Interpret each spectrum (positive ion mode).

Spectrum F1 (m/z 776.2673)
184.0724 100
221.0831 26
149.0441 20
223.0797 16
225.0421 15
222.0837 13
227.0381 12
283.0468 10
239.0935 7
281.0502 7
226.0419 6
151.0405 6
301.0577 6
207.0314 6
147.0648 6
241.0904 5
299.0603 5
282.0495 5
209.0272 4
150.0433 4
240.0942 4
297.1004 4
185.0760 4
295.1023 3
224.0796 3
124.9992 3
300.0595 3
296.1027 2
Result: Reads as siloxane background ion. A better scan would help confirm this. Estimated probability 0.93. Eluted at 66.3 min.

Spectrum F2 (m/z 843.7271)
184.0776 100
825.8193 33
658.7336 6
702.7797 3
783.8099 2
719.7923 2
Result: Tentative composition C49H100N2O6P+. A better scan would help confirm this. Eluted at 66.3 min.

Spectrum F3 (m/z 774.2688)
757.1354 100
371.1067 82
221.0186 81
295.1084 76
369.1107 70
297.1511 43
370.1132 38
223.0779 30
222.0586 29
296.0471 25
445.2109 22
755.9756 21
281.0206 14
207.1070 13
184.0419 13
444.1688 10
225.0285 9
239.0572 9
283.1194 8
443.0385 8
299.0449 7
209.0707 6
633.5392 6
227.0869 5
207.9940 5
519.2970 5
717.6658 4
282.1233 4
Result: Reads as siloxane background ion. A better scan would help confirm this. Estimated probability 0.93. Eluted at 66.4 min.

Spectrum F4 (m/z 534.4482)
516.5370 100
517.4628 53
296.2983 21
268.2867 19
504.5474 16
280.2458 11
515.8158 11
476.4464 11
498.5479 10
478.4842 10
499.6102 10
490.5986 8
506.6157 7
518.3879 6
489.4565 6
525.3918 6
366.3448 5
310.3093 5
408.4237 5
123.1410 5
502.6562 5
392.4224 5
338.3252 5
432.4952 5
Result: Tentative composition C33H60NO4+. A better scan would help confirm this. Eluted at 66.4 min.

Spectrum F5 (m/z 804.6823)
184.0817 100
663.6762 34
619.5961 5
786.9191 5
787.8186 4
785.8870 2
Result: Tentative composition C46H95NO7P+. A better scan would help confirm this. Eluted at 66.5 min.

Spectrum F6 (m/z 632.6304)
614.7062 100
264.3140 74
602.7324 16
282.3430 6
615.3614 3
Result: The ion is C42H82NO2+. A better scan would help confirm this. Much of the strong signal is not assigned to this ion. Eluted at 66.5 min.

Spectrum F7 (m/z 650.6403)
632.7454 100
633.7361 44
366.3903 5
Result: Tentative composition C42H84NO3+. Eluted at 66.5 min.

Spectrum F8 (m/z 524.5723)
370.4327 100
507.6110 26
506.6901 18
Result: Tentative composition C35H74NO+. A better scan would help confirm this. Eluted at 66.7 min.

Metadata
Source: Homo sapiens
Mass spectrometer: LTQ Orbitrap Velos
Preparation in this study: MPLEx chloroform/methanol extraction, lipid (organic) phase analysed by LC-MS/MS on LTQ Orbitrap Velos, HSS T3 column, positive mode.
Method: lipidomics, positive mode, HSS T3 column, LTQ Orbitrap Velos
Time: 12 h
Extract: MPLEx chloroform phase (lipids)
Treatment: icMERS-CoV infection
Material: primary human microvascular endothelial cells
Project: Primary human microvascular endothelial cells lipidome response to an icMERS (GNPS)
Keywords: omics, lipidomics, MERS-CoV
